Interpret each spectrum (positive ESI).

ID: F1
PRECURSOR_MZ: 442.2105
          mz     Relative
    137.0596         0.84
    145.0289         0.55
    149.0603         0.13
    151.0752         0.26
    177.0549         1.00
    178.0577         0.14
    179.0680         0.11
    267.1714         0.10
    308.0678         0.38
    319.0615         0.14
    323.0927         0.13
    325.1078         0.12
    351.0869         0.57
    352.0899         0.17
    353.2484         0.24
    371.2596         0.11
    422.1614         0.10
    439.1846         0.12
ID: No confident formula. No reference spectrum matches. Retention 289 s.

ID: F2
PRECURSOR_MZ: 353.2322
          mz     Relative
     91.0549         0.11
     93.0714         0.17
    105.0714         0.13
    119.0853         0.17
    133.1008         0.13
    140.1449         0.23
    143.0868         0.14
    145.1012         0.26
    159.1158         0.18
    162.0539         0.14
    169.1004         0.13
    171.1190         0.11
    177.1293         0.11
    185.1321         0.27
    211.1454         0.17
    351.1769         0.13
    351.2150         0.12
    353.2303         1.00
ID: Fragments with one fitting formula: 145.1012 C11H13+, 91.0549 C7H7+. No confident formula. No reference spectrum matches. Retention 289 s.

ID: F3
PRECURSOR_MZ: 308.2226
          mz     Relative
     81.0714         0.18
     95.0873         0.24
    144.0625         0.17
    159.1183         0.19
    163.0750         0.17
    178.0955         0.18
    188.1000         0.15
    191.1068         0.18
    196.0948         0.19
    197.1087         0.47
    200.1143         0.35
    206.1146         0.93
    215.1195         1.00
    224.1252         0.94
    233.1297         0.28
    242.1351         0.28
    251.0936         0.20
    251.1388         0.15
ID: Ion formula probably C18H30NO3+. Much of the strong signal is not assigned to this ion. Retention 295 s.

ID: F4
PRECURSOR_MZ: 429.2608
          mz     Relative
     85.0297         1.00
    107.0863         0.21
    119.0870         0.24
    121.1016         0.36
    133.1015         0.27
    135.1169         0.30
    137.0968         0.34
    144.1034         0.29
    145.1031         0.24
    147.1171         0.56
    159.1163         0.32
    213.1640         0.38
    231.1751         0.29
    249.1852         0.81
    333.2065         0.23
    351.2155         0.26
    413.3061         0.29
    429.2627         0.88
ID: Ion formula probably C24H38NaO5+. Confidence 0.71. Retention 303 s.
Assigned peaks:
m/z 85.0297 C4H5O2+
m/z 107.0863 C8H11+
m/z 119.0870 C9H11+
m/z 121.1016 C9H13+
m/z 133.1015 C10H13+
m/z 135.1169 C10H15+
m/z 137.0968 C9H13O+
m/z 147.1171 C11H15+
m/z 213.1640 C16H21+
m/z 231.1751 C16H23O+ (loss of C8H15NaO4)
m/z 249.1852 C16H25O2+ (loss of C8H13NaO3)
m/z 333.2065 C20H29O4+ (loss of C4H9NaO)
m/z 351.2155 C18H32NaO5+ (loss of C6H6)
m/z 429.2627 precursor
Chance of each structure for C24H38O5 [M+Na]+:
3-alpha-7-beta-12-keto, CC(CCC(=O)O)C1CCC2C3C(O)CC4CC(O)CCC4(C)C3CC(=O)C12C, p=0.21
3alpha,6beta,7beta-Trihydroxy-5beta-chol-22-en-24-oic Acid, CC(C=CC(=O)O)C1CCC2C3C(O)C(O)C4CC(O)CCC4(C)C3CCC12C, p=0.04
none of these, p=0.75

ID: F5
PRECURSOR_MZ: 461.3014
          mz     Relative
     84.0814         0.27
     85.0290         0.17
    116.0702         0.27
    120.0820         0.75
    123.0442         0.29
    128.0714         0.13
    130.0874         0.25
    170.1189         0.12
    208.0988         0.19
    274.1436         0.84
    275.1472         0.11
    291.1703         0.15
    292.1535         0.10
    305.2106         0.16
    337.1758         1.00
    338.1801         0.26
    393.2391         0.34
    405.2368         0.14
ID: Ion formula C26H41N2O5+; adduct and structure open. This scan alone may not settle the call. Retention 304 s.

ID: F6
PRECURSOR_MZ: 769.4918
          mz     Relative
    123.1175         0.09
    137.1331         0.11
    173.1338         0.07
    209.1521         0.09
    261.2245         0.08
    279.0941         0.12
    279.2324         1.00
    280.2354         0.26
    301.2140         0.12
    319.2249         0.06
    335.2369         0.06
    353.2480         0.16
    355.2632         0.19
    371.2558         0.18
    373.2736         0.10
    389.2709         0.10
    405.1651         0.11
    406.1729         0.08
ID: Fragments with one fitting formula: 173.1338 C13H17+, 137.1331 C10H17+, 123.1175 C9H15+. No confident formula. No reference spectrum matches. Retention 310 s.

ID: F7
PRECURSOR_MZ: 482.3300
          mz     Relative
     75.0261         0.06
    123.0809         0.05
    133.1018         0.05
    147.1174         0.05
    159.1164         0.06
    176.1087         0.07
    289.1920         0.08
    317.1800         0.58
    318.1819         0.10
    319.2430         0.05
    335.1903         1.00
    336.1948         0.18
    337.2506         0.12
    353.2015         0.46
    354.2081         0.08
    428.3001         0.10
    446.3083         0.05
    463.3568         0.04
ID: Ion formula probably C27H48NO4S+. This scan alone may not settle the call. Retention 311 s.

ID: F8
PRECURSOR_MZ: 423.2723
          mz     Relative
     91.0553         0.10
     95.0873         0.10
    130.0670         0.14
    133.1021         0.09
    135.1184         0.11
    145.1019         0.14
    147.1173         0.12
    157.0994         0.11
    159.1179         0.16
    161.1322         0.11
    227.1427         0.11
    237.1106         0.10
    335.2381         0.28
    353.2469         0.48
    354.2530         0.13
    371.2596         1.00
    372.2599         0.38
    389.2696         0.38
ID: Fragments with one fitting formula: 159.1179 C12H15+, 147.1173 C11H15+, 145.1019 C11H13+, 133.1021 C10H13+. No confident formula. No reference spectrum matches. Retention 316 s.

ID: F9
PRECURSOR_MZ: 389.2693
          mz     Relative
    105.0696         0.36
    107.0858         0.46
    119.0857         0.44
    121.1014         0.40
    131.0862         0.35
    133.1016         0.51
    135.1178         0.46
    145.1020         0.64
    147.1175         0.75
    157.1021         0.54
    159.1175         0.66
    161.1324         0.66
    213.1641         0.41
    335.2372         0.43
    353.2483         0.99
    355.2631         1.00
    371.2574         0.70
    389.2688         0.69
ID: Ion formula C24H37O4+; adduct and structure open. Class: Steroids and steroid derivatives. Confidence 1.00. Retention 317 s.
Assigned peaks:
m/z 105.0696 C8H9+
m/z 107.0858 C8H11+
m/z 119.0857 C9H11+
m/z 121.1014 C9H13+
m/z 131.0862 C10H11+
m/z 133.1016 C10H13+
m/z 135.1178 C10H15+
m/z 145.1020 C11H13+
m/z 147.1175 C11H15+
m/z 157.1021 C12H13+
m/z 159.1175 C12H15+
m/z 161.1324 C12H17+
m/z 213.1641 C16H21+ (loss of C8H16O4)
m/z 335.2372 C24H31O+ (loss of 3 H2O)
m/z 353.2483 C24H33O2+ (loss of 2 H2O)
m/z 389.2688 precursor

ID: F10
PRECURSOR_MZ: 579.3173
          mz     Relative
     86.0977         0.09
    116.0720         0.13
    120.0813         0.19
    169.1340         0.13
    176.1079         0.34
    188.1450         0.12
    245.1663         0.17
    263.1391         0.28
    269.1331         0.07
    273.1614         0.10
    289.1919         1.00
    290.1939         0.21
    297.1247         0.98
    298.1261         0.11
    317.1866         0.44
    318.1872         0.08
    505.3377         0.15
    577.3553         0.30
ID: Ion formula probably C32H43N4O6+. Confidence 0.59. Retention 322 s.
Assigned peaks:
m/z 86.0977 C5H12N+
m/z 116.0720 C5H10NO2+
m/z 120.0813 C8H10N+
m/z 169.1340 C9H17N2O+
m/z 176.1079 C11H14NO+
m/z 188.1450 C13H18N+
m/z 245.1663 C15H21N2O+
m/z 269.1331 C21H17+
m/z 273.1614 C16H21N2O2+
m/z 289.1919 C17H25N2O2+
m/z 297.1247 C17H17N2O3+
m/z 317.1866 C18H25N2O3+

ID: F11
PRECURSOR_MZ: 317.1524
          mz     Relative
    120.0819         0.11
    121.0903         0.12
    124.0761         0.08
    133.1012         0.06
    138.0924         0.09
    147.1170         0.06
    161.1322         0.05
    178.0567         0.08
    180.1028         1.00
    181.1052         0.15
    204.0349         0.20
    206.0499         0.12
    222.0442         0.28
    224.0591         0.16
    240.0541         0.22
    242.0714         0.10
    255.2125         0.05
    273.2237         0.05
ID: Fragments with one fitting formula: 147.1170 C11H15+, 138.0924 C8H12NO+, 133.1012 C10H13+, 124.0761 C7H10NO+, 120.0819 C8H10N+. No confident formula. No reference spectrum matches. Retention 327 s.

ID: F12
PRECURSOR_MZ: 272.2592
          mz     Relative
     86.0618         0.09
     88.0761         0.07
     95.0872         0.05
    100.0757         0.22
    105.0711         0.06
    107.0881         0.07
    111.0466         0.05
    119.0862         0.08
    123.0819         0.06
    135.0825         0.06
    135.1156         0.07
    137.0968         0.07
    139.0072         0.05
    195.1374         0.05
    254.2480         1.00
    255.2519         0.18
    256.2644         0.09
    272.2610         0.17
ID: Ion formula probably C16H34NO2+. This scan alone may not settle the call. Confidence 0.80. Retention 327 s.
Assigned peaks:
m/z 88.0761 C4H10NO+ (loss of C12H24O)
m/z 100.0757 C5H10NO+ (loss of C11H24O)
m/z 105.0711 C8H9+ (loss of C8H25NO2)
m/z 119.0862 C9H11+ (loss of C7H23NO2)
m/z 123.0819 C8H11O+ (loss of C8H23NO)
m/z 137.0968 C9H13O+ (loss of C7H21NO)
m/z 254.2480 C16H32NO+ (loss of H2O)
m/z 272.2610 precursor

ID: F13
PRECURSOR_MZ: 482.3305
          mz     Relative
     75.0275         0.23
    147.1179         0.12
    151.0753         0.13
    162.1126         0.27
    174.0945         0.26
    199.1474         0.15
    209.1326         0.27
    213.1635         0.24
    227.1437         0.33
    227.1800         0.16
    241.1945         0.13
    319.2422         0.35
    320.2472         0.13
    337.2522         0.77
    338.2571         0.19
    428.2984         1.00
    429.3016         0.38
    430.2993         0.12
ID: Tentatively CSCCNC(=O)CCC(C)C1CCC2C3C(O)CC4CC(O)CCC4(C)C3CC(O)C12C (C27H47NO4S, [M+H]+). Class: Steroids and steroid derivatives. Confidence 0.52. Retention 331 s.
Assigned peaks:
m/z 75.0275 C3H7S+
m/z 147.1179 C11H15+
m/z 151.0753 C9H11O2+
m/z 162.1126 C7H16NO3+
m/z 174.0945 C8H16NOS+
m/z 209.1326 C16H17+
m/z 227.1437 C16H19O+
m/z 227.1800 C17H23+
m/z 319.2422 C24H31+ (loss of C3H17NO4S)
m/z 428.2984 C27H42NOS+ (loss of 3 H2O)
m/z 430.2993 C23H44NO4S+ (loss of C4H4)
Chance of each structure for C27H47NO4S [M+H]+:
CSCCNC(=O)CCC(C)C1CCC2C3C(O)CC4CC(O)CCC4(C)C3CC(O)C12C, p=0.52
CSCCNC(=O)CCC(C)C1CCC2C3C(O)C(O)C4CC(O)CCC4(C)C3CCC12C, p=0.09
none of these, p=0.39

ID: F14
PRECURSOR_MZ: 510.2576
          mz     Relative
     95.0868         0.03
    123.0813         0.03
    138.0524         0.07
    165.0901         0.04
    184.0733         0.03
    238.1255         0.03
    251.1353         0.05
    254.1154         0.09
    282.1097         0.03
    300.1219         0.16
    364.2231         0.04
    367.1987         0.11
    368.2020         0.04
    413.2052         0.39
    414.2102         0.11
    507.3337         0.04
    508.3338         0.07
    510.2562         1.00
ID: Fragments with one fitting formula: 123.0813 C8H11O+. No confident formula. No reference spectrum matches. Retention 335 s.

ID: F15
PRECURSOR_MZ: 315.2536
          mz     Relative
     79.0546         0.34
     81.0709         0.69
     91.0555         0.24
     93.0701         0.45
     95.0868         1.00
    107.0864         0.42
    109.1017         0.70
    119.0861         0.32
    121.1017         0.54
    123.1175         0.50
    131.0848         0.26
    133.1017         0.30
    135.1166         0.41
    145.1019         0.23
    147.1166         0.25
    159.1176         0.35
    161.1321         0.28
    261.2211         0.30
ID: C18H35O4+; most likely C18H34O4 as [M+H]+. No structure assigned. Confidence 0.87. Retention 342 s.
Assigned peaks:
m/z 79.0546 C6H7+
m/z 81.0709 C6H9+
m/z 91.0555 C7H7+
m/z 93.0701 C7H9+
m/z 95.0868 C7H11+
m/z 107.0864 C8H11+
m/z 109.1017 C8H13+
m/z 119.0861 C9H11+ (loss of C9H24O4)
m/z 121.1017 C9H13+ (loss of C9H22O4)
m/z 123.1175 C9H15+ (loss of C9H20O4)
m/z 133.1017 C10H13+ (loss of C8H22O4)
m/z 135.1166 C10H15+ (loss of C8H20O4)
m/z 145.1019 C11H13+ (loss of C7H22O4)
m/z 147.1166 C11H15+ (loss of C7H20O4)
m/z 159.1176 C12H15+ (loss of C6H20O4)
Chance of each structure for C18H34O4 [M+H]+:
18-hydroxy-(9,10)-epoxy-octadecanoate, O=C(O)CCCCCCCC1OC1CCCCCCCCO, p=0.11
none of these, p=0.89

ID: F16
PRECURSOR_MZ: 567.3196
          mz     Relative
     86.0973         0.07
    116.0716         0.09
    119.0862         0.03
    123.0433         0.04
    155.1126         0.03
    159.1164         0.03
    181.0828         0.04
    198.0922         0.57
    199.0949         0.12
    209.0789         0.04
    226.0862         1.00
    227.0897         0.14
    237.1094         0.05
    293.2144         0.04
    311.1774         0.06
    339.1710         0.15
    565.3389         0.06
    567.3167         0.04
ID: Fragments with one fitting formula: 116.0716 C5H10NO2+, 86.0973 C5H12N+. No confident formula. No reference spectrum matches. Retention 343 s.

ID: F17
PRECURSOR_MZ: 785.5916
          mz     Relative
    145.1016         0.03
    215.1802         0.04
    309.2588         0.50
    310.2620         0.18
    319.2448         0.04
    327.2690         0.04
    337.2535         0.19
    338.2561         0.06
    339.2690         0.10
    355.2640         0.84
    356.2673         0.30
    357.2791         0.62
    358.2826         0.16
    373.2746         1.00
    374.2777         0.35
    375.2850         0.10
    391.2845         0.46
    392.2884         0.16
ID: Ion formula probably C48H81O8+. Confidence 0.58. Retention 345 s.
Assigned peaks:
m/z 215.1802 C16H23+
m/z 309.2588 C23H33+
m/z 337.2535 C24H33O+
m/z 339.2690 C24H35O+
m/z 355.2640 C24H35O2+
m/z 357.2791 C24H37O2+
m/z 373.2746 C24H37O3+
m/z 391.2845 C24H39O4+

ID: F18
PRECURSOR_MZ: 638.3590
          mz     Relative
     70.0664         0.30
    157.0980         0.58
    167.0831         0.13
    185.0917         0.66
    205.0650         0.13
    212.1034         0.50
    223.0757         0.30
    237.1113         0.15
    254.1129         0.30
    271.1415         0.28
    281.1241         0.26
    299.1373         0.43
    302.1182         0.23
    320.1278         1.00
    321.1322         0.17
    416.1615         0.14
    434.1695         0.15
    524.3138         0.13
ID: Fragments with one fitting formula: 157.0980 C7H13N2O2+. No confident formula. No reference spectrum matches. Retention 348 s.

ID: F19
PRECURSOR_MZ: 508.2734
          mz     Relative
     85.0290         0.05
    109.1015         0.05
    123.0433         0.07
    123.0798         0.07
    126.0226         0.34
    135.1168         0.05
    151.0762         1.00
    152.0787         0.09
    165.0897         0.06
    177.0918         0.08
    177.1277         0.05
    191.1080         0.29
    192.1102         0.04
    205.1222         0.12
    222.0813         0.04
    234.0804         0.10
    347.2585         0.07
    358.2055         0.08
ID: C27H42NO6S+; most likely C27H41NO6S as [M+H]+. No structure assigned. Class: Prenol lipids. Confidence 0.88. Retention 350 s.
Assigned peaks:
m/z 85.0290 C4H5O2+
m/z 109.1015 C8H13+
m/z 126.0226 C2H8NO3S+
m/z 135.1168 C10H15+
m/z 151.0762 C9H11O2+
m/z 177.0918 C11H13O2+
m/z 177.1277 C12H17O+
m/z 191.1080 C12H15O2+
m/z 205.1222 C13H17O2+
m/z 222.0813 C8H16NO4S+
m/z 234.0804 C9H16NO4S+
m/z 347.2585 C22H35O3+ (loss of C5H7NO3S)
m/z 358.2055 C18H32NO4S+ (loss of C9H10O2)
Chance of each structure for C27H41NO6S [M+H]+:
CC(=CCCC1(C)CCc2cc(O)c(C)c(C)c2O1)CCC=C(C)CCC(=O)NCCS(=O)(=O)O (in silico), p=0.21
none of these, p=0.79

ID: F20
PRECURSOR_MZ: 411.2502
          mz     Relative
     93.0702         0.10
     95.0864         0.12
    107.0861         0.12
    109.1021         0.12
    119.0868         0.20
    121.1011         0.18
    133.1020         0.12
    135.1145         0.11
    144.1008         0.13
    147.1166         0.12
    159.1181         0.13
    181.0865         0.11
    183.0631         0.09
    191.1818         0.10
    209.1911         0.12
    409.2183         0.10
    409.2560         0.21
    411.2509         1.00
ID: Ion formula probably C24H36NaO4+. This scan alone may not settle the call. Confidence 0.78. Retention 350 s.
Assigned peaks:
m/z 93.0702 C7H9+
m/z 95.0864 C7H11+
m/z 107.0861 C8H11+
m/z 109.1021 C8H13+
m/z 119.0868 C9H11+
m/z 121.1011 C9H13+
m/z 133.1020 C10H13+
m/z 147.1166 C11H15+
m/z 159.1181 C12H15+
m/z 181.0865 C10H13O3+
m/z 183.0631 C7H12NaO4+
m/z 209.1911 C14H25O+
m/z 411.2509 precursor

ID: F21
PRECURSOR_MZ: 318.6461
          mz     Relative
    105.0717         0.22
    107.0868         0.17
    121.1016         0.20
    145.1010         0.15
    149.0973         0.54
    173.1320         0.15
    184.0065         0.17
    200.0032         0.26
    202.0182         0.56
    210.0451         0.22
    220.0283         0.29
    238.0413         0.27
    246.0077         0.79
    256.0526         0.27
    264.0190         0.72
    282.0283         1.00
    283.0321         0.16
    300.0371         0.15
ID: No confident formula. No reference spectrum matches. Retention 356 s.

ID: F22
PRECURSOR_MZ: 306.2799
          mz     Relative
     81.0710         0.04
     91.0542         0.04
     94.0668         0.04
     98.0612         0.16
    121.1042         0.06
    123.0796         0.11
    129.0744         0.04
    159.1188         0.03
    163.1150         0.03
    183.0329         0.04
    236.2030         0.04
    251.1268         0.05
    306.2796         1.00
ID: Ion formula probably C20H36NO+. Retention 369 s.

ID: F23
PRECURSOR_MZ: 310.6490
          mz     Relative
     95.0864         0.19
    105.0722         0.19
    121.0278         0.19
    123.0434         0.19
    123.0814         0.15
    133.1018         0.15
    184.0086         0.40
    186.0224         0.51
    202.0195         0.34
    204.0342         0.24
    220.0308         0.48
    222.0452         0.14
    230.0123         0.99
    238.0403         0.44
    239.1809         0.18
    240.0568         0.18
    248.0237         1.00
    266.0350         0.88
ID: Fragments with one fitting formula: 95.0864 C7H11+. No confident formula. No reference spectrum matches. Retention 372 s.

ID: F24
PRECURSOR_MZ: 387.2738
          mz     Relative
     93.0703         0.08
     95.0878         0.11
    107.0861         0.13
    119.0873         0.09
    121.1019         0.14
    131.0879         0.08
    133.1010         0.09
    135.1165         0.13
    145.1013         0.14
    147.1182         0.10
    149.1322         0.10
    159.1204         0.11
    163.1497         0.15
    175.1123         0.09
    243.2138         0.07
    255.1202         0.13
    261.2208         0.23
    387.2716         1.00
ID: Fragments with one fitting formula: 145.1013 C11H13+, 121.1019 C9H13+, 107.0861 C8H11+, 93.0703 C7H9+. No confident formula. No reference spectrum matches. Retention 374 s.

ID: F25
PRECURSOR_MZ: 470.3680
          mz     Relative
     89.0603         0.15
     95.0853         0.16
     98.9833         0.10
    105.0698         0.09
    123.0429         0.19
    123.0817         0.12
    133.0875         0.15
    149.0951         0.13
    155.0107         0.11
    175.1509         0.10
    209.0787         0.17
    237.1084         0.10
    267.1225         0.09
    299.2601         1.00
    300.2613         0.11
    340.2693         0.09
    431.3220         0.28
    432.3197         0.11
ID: Fragments with one fitting formula: 105.0698 C8H9+, 89.0603 C4H9O2+. No confident formula. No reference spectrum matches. Retention 375 s.

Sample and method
Sample origin: Mus musculus
Acquired on: maXis
Preparation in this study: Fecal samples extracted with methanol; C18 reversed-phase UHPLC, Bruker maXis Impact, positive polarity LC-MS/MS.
Run details: extract: methanol; material: feces; method: C18 RP-UHPLC, positive mode, maXis Impact
Title: SEED Mouse Fecal
MassIVE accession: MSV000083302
